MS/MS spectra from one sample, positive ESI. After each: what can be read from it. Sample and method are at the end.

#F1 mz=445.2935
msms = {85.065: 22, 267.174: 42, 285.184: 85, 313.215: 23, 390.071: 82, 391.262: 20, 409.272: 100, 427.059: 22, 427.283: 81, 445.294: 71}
C27H41O5+; most likely C27H40O5 as [M+H]+. No structure assigned. Estimated probability 0.79. It comes off at 5.5 min.
Peak formulas, by exact mass: 445.294 C27H41O5+ precursor | 427.283 C27H39O4+ (H2O lost) | 409.272 C27H37O3+ (2 H2O lost) | 391.262 C27H35O2+ (3 H2O lost) | 313.215 C21H29O2+ | 285.184 C19H25O2+ | 267.174 C19H23O+ | 85.065 C5H9O+

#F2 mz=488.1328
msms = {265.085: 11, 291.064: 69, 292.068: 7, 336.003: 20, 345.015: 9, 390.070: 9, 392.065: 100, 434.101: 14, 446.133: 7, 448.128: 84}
C27H22NO8+; most likely C27H21NO8 as [M+H]+. No structure assigned. It comes off at 5.5 min.

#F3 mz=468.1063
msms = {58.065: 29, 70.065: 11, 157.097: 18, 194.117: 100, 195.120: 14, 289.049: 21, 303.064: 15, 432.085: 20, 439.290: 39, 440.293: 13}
Tentative composition C27H18NO7+. A better scan would help confirm this. It comes off at 5.5 min.

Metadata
Acquired on: Q Exactive
Method: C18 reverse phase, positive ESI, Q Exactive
Run type: pooled QC
Data set: Chemical and Genetic Fungal Diversity
Accession: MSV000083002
